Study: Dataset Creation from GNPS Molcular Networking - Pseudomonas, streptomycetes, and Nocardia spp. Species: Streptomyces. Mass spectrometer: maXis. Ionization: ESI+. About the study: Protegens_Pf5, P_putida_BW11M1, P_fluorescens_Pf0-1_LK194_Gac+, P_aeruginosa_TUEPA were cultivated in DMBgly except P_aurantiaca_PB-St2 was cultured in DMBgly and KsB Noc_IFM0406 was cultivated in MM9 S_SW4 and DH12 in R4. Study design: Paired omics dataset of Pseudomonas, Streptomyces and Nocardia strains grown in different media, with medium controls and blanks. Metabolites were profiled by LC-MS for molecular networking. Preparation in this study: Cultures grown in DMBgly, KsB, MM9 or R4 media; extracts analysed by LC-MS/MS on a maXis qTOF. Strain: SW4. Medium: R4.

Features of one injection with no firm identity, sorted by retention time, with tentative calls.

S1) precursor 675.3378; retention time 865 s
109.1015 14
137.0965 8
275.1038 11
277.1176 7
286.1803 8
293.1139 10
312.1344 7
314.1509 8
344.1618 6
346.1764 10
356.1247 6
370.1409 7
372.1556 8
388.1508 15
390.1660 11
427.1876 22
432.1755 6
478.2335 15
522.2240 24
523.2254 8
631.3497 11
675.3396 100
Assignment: Precursor loses CO2 to 631.3497. Fragments with one fitting formula: 137.0965 C9H13O+, 109.1015 C8H13+.

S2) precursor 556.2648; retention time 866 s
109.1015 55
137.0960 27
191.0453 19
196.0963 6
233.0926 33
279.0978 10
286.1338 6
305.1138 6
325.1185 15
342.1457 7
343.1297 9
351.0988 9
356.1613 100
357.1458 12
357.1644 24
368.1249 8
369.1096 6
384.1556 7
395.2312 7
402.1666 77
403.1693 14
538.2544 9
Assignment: Fragments with one fitting formula: 137.0960 C9H13O+, 109.1015 C8H13+.

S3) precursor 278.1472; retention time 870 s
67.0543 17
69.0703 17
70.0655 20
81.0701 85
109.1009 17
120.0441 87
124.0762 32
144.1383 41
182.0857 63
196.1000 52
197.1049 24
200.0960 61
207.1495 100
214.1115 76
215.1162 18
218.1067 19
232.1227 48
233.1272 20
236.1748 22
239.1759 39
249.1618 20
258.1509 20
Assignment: Composition C12H21N3NaO3+; not identified further. Another ion of the same compound would help confirm this.
